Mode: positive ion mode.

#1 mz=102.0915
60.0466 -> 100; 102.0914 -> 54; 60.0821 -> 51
Tentative composition C5H12NO+. tR 164 s.

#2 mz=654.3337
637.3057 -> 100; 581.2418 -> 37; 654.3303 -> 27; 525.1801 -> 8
Tentatively CC(C)(C)c1ccc(OP2(=O)OCC3(CO2)COP(=O)(Oc2ccc(C(C)(C)C)cc2C(C)(C)C)OC3)c(C(C)(C)C)c1 (C33H50O8P2, [M+NH4]+). tR 156 s.
Peak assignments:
m/z 525.1801 C25H35O8P2+ (C8H19N lost)
m/z 581.2418 C29H43O8P2+ (C4H11N lost)
m/z 637.3057 C33H51O8P2+ (NH3 lost)
m/z 654.3303 precursor
Possible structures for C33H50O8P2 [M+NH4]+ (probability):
CC(C)(C)c1ccc(OP2(=O)OCC3(CO2)COP(=O)(Oc2ccc(C(C)(C)C)cc2C(C)(C)C)OC3)c(C(C)(C)C)c1 63%
not listed 37%

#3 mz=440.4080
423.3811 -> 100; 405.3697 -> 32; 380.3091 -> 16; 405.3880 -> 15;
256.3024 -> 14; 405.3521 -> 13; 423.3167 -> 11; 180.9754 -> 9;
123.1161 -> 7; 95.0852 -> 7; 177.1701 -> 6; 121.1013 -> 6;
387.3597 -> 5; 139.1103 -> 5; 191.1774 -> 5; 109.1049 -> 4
Precursor loses NH3 to 423.3811, H2O + NH3 to 405.3697. Small ions: 123.1161 C9H15+, 121.1013 C9H13+, 95.0852 C7H11+. tR 184 s.

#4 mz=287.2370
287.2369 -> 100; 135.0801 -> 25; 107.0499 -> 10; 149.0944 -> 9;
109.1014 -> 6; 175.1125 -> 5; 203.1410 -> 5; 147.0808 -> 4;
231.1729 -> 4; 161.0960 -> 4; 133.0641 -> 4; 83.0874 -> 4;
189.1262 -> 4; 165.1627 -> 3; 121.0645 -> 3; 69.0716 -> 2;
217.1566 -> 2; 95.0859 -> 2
Ion C20H31O+, likely [M+H]+ of C20H30O; structure open. tR 139 s.
Peak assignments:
m/z 95.0859 C7H11+ (C13H20O lost)
m/z 107.0499 C7H7O+ (C13H24 lost)
m/z 109.1014 C8H13+ (C12H18O lost)
m/z 121.0645 C8H9O+ (C12H22 lost)
m/z 133.0641 C9H9O+ (C11H22 lost)
m/z 135.0801 C9H11O+ (C11H20 lost)
m/z 147.0808 C10H11O+ (C10H20 lost)
m/z 161.0960 C11H13O+ (C9H18 lost)
m/z 165.1627 C12H21+ (C8H10O lost)
m/z 175.1125 C12H15O+ (C8H16 lost)
m/z 189.1262 C13H17O+ (C7H14 lost)
m/z 231.1729 C16H23O+ (C4H8 lost)
m/z 287.2369 precursor

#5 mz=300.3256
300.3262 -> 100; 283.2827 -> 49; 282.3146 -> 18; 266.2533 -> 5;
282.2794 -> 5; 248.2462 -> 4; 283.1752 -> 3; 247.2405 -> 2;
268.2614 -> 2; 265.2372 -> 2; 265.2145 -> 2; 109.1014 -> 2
The ion is C19H42NO+. This scan alone may not settle the call. tR 159 s.

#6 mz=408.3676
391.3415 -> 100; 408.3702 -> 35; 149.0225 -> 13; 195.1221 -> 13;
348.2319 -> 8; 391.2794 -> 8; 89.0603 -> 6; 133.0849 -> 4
[M+NH4]+ of C22H46O5; a weak lead is 2-[2-[2-(2-tetradecoxyethoxy)ethoxy]ethoxy]ethanol, CCCCCCCCCCCCCCOCCOCCOCCOCCO or something close to it. Class: Organooxygen compounds. tR 163 s.
Peak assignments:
m/z 195.1221 C8H19O5+
m/z 391.3415 C22H47O5+ (NH3 lost)
m/z 408.3702 precursor
Possible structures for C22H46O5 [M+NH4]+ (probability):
2-[2-[2-(2-tetradecoxyethoxy)ethoxy]ethoxy]ethanol, CCCCCCCCCCCCCCOCCOCCOCCOCCO 61%
not listed 39%

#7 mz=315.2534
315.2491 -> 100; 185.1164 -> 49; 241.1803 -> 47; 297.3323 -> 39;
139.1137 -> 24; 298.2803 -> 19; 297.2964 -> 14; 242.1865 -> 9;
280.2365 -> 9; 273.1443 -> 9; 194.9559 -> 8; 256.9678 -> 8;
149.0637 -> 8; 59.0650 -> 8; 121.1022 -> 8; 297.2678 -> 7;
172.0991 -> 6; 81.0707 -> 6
Tentatively Dibutyl sebacate, CCCCOC(=O)CCCCCCCCC(=O)OCCCC (C18H34O4, [M+H]+). tR 142 s.

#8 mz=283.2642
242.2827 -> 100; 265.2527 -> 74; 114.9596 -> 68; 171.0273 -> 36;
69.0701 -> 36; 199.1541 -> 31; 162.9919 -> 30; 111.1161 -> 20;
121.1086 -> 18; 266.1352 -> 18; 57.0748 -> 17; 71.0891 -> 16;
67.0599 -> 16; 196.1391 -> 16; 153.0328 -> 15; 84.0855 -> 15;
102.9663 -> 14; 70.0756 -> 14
Tentative composition C18H35O2+. This ion alone may not settle the call. tR 141 s.

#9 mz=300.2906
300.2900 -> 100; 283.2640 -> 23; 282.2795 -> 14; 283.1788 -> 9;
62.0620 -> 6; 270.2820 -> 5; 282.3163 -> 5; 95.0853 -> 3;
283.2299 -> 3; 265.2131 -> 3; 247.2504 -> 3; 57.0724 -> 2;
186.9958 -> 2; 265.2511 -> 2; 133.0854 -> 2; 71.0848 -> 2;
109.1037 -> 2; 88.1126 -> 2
[M+H]+ of C18H37NO2; a weak lead is Palmitoylethanolamide, CCCCCCCCCCCCCCCC(=O)NCCO or something close to it. tR 142 s.
Peak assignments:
m/z 71.0848 C5H11+
m/z 88.1126 C5H14N+
m/z 95.0853 C7H11+
m/z 265.2511 C18H33O+ (H2O + NH3 lost)
m/z 282.2795 C18H36NO+ (H2O lost)
m/z 283.2640 C18H35O2+ (NH3 lost)
m/z 300.2900 precursor
Possible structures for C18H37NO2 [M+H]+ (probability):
Palmitoylethanolamide, CCCCCCCCCCCCCCCC(=O)NCCO 53%
not listed 47%

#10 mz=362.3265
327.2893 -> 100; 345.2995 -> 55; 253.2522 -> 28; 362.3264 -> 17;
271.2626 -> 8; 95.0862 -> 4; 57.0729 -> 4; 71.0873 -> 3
Probably MG 17:0, C20H40O4, as [M+NH4]+. tR 188 s.
Peak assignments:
m/z 253.2522 C17H33O+ (C3H11NO3 lost)
m/z 271.2626 C17H35O2+ (C3H9NO2 lost)
m/z 327.2893 C20H39O3+ (H2O + NH3 lost)
m/z 345.2995 C20H41O4+ (NH3 lost)
m/z 362.3264 precursor

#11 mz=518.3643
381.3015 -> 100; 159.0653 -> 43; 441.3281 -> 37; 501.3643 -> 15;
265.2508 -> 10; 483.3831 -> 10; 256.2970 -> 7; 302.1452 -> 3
[M+NH4]+ of C27H48O8; a weak lead is 2,3-diacetyloxypropyl 12-acetyloxyoctadecanoate, CCCCCCC(CCCCCCCCCCC(=O)OCC(COC(C)=O)OC(C)=O)OC(C)=O or something close to it. tR 178 s.
Peak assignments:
m/z 159.0653 C7H11O4+
m/z 265.2508 C18H33O+
m/z 381.3015 C23H41O4+ (C4H11NO4 lost)
Possible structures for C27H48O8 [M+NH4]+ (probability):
2,3-diacetyloxypropyl 12-acetyloxyoctadecanoate, CCCCCCC(CCCCCCCCCCC(=O)OCC(COC(C)=O)OC(C)=O)OC(C)=O 39%
1,3-diacetyloxypropan-2-yl 12-acetyloxyoctadecanoate, CCCCCCC(CCCCCCCCCCC(=O)OC(COC(C)=O)COC(C)=O)OC(C)=O 7%
2,3-diacetyloxypropyl 10-acetyloxyoctadecanoate, CCCCCCCCC(CCCCCCCCC(=O)OCC(COC(C)=O)OC(C)=O)OC(C)=O 4%
not listed 50%

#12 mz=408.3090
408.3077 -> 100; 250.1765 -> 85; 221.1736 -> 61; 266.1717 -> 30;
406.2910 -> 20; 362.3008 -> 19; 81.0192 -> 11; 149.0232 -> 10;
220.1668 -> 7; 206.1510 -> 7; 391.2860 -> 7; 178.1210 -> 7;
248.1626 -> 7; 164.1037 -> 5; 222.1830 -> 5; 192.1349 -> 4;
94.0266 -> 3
The ion is C24H42NO4+. This scan alone may not settle the call. tR 183 s.

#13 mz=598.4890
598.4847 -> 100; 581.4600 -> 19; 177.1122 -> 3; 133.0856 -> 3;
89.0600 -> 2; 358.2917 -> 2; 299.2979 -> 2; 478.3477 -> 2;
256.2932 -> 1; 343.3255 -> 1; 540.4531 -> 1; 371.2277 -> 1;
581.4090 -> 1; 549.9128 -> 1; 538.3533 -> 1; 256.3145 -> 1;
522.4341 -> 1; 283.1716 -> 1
Tentative composition C31H68NO9+. This scan alone may not settle the call. tR 171 s.
Peak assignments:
m/z 371.2277 C16H35O9+
m/z 581.4600 C31H65O9+ (NH3 lost)
m/z 598.4847 precursor
Possible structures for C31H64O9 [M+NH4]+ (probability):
CCCCCCCCCCCCCCCOCCOCCOCCOCCOCCOCCOCCOCCO 36%
not listed 64%

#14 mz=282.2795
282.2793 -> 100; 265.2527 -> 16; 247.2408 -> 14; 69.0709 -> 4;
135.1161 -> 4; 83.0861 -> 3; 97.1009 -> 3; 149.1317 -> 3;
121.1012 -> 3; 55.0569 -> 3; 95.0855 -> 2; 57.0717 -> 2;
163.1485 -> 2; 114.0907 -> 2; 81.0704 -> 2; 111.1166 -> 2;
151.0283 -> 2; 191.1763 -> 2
A weak lead: FA 18:1 amide, C18H35NO, [M+H]+. tR 162 s.
Peak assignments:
m/z 69.0709 C5H9+
m/z 81.0704 C6H9+
m/z 83.0861 C6H11+ (C12H25NO lost)
m/z 95.0855 C7H11+ (C11H25NO lost)
m/z 97.1009 C7H13+ (C11H23NO lost)
m/z 111.1166 C8H15+ (C10H21NO lost)
m/z 114.0907 C6H12NO+ (C12H24 lost)
m/z 121.1012 C9H13+ (C9H23NO lost)
m/z 135.1161 C10H15+ (C8H21NO lost)
m/z 149.1317 C11H17+ (C7H19NO lost)
m/z 247.2408 C18H31+ (H2O + NH3 lost)
m/z 265.2527 C18H33O+ (NH3 lost)
m/z 282.2793 precursor

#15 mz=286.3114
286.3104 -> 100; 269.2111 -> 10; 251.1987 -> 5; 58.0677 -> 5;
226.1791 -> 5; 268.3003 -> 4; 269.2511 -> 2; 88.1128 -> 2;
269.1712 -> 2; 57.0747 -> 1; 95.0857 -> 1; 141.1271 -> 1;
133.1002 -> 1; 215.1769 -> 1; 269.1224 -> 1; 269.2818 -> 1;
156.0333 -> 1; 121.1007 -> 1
Precursor loses H2O to 268.3003. Small ions: 88.1128 C5H14N+. tR 186 s.

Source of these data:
Species: Mus musculus
Material: dorsal root ganglia
Time: 24 weeks of age
Treatment: high-fat diet
Strain: C57BL/6
Study: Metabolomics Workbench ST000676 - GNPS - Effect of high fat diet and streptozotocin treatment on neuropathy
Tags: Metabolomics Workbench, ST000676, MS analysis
